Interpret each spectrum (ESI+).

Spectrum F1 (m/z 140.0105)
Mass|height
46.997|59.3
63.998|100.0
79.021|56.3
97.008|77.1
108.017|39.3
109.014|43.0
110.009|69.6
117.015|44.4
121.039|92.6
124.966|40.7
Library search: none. Formula: undetermined. Retention 3.1 min.

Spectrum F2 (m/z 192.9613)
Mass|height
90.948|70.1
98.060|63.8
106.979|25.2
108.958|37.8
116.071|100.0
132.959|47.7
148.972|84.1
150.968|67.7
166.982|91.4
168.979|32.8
Likely inorganic or metal-containing ion. (p = 0.80). Retention 3.2 min.

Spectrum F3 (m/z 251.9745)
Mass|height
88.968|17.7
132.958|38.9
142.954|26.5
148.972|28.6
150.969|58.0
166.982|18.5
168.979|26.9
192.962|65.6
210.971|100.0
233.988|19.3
Likely inorganic or metal-containing ion. (p = 0.80). Retention 2.8 min.

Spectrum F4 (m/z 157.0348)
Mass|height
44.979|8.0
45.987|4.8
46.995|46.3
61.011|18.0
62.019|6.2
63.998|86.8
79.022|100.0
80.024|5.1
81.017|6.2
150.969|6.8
Ion formula probably C4H13O2S2+. (p = 0.68). Retention 2.8 min.
Fragment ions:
- 44.979: CHS+
- 46.995: CH3S+
- 61.011: C2H5S+ (loss of C2H8O2S)
- 79.022: C2H7OS+ (loss of C2H6OS)

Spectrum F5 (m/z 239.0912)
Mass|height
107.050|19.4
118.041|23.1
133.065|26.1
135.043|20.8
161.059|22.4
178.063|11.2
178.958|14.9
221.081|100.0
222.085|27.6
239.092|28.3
Ion formula probably C12H15O5+. (p = 0.74). Retention 2.9 min.
Fragment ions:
- 118.041: C8H6O+•
- 133.065: C9H9O+
- 161.059: C10H9O2+ (loss of C2H6O3)
- 178.063: C10H10O3+•
- 221.081: C12H13O4+ (loss of H2O)
- 239.092: C12H15O5+ (precursor)

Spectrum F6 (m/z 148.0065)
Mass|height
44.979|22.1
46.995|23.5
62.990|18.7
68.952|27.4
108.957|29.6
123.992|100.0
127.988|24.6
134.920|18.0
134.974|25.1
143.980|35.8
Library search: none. Formula: undetermined. Retention 2.9 min.

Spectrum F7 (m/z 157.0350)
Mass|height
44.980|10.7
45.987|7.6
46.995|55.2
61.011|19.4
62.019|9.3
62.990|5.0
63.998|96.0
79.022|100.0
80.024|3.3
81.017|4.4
Ion formula probably C4H13O2S2+. (p = 0.68). Retention 3.0 min.
Fragment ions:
- 44.980: CHS+
- 46.995: CH3S+
- 61.011: C2H5S+ (loss of C2H8O2S)
- 62.990: CH3OS+ (loss of C3H10OS)
- 79.022: C2H7OS+ (loss of C2H6OS)

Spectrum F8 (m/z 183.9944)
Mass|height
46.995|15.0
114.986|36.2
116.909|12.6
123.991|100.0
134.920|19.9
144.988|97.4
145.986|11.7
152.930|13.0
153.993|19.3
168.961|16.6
Likely inorganic or metal-containing ion. (p = 0.80). Retention 2.8 min.

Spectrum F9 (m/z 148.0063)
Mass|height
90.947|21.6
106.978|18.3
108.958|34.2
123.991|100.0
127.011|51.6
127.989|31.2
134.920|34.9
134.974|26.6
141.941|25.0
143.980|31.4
Likely inorganic or metal-containing ion. (p = 0.65). Retention 3.0 min.

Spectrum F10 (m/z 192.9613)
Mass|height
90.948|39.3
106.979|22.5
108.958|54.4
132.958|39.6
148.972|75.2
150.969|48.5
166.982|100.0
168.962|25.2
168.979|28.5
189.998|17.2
Likely inorganic or metal-containing ion. (p = 0.80). Retention 2.8 min.

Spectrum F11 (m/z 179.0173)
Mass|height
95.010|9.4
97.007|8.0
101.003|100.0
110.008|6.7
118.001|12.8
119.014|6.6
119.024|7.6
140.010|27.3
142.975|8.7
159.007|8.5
Tentatively Dimethyl sulfoxide, C[S+](C)[O-] (C2H6OS, [2M+Na]+). Another ion of the same compound would help confirm this. (p = 0.70). Retention 3.0 min.
Fragment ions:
- 101.003: C2H6NaOS+ (loss of C2H6OS)

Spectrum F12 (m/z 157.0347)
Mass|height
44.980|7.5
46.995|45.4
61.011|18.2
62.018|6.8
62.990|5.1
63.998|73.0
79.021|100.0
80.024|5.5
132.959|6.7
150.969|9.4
Ion formula probably C4H13O2S2+. (p = 0.68). Retention 3.2 min.
Fragment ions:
- 44.980: CHS+
- 46.995: CH3S+
- 61.011: C2H5S+ (loss of C2H8O2S)
- 62.990: CH3OS+ (loss of C3H10OS)
- 79.021: C2H7OS+ (loss of C2H6OS)

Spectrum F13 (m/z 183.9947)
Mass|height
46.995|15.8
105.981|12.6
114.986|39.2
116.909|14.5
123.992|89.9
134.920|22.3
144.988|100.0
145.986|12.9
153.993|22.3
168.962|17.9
Likely inorganic or metal-containing ion. (p = 0.80). Retention 3.1 min.

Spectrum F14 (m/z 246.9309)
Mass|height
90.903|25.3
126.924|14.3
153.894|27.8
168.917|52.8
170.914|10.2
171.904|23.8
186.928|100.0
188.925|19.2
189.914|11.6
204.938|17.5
Likely inorganic or metal-containing ion. (p = 0.80). Retention 3.1 min.

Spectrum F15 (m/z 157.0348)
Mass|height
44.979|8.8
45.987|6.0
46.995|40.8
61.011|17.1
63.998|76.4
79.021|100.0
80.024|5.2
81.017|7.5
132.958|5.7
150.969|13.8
Ion formula probably C4H13O2S2+. (p = 0.68). Retention 2.8 min.
Fragment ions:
- 44.979: CHS+
- 46.995: CH3S+
- 61.011: C2H5S+ (loss of C2H8O2S)
- 79.021: C2H7OS+ (loss of C2H6OS)

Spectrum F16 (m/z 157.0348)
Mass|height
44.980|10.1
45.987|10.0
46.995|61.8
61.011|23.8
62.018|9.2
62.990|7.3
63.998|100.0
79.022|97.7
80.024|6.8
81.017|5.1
Ion formula probably C4H13O2S2+. (p = 0.68). Retention 3.0 min.
Fragment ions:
- 44.980: CHS+
- 46.995: CH3S+
- 61.011: C2H5S+ (loss of C2H8O2S)
- 62.990: CH3OS+ (loss of C3H10OS)
- 79.022: C2H7OS+ (loss of C2H6OS)

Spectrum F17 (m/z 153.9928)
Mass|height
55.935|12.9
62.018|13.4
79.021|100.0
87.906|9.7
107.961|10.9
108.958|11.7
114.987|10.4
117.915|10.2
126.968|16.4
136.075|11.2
Likely inorganic or metal-containing ion. (p = 0.65). Retention 3.0 min.

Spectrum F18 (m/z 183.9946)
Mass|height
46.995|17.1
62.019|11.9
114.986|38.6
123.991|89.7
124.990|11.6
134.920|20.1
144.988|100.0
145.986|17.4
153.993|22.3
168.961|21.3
Likely inorganic or metal-containing ion. (p = 0.80). Retention 3.1 min.

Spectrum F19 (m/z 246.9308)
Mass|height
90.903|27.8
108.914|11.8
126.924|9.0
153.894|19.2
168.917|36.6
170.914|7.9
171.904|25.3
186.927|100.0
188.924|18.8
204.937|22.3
Likely inorganic or metal-containing ion. (p = 0.80). Retention 3.1 min.

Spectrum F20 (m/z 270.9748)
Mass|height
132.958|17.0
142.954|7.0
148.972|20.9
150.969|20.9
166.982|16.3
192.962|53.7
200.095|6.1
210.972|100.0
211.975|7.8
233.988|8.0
Likely inorganic or metal-containing ion. (p = 0.80). Retention 3.2 min.

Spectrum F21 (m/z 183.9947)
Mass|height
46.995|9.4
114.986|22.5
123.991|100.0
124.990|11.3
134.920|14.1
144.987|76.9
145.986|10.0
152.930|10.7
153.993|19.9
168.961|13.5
Likely inorganic or metal-containing ion. (p = 0.80). Retention 3.1 min.

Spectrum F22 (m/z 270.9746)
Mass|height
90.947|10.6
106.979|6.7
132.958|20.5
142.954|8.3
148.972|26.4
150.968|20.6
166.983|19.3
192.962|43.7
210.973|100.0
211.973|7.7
Likely inorganic or metal-containing ion. (p = 0.80). Retention 3.0 min.

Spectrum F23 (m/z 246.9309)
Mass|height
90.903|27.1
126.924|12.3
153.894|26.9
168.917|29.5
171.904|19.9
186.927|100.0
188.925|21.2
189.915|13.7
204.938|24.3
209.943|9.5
Likely inorganic or metal-containing ion. (p = 0.80). Retention 3.1 min.

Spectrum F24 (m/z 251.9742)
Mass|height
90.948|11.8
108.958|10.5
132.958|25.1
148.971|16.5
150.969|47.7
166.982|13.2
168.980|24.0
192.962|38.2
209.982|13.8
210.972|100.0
Likely inorganic or metal-containing ion. (p = 0.80). Retention 3.2 min.

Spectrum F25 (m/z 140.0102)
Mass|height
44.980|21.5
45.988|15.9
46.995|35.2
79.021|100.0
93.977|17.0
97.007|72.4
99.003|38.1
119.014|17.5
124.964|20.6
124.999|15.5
Ion formula probably C2H7NO4P+. Some main peaks are unassigned, so the spectrum may be mixed. Retention 3.1 min.

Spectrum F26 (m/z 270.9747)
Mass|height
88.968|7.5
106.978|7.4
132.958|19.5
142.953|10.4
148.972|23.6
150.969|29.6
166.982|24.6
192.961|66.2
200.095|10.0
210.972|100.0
Likely inorganic or metal-containing ion. (p = 0.80). Retention 3.2 min.

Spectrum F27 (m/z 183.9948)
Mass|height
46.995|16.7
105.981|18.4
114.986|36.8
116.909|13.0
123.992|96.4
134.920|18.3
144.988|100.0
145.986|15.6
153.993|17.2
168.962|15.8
Likely inorganic or metal-containing ion. (p = 0.80). Retention 3.1 min.

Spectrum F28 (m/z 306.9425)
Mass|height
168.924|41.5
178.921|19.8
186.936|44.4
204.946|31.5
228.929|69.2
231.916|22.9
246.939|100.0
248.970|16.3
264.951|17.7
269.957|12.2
Likely inorganic or metal-containing ion. (p = 0.80). Retention 3.1 min.

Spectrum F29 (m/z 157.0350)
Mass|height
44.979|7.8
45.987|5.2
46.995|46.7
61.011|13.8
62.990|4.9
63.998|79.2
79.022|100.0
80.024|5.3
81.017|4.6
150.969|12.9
Ion formula probably C4H13O2S2+. (p = 0.68). Retention 2.8 min.
Fragment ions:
- 44.979: CHS+
- 46.995: CH3S+
- 61.011: C2H5S+ (loss of C2H8O2S)
- 62.990: CH3OS+ (loss of C3H10OS)
- 79.022: C2H7OS+ (loss of C2H6OS)

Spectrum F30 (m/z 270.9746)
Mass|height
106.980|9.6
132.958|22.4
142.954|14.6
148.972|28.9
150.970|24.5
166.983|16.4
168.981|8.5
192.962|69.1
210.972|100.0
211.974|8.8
Likely inorganic or metal-containing ion. (p = 0.80). Retention 3.0 min.

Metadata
Organism: Stereospermum acuminatissimum
Study design: Dereplication of iridoid-type compounds in an extract of Stereospermum acuminatissimum using GNPS molecular networking.
Study: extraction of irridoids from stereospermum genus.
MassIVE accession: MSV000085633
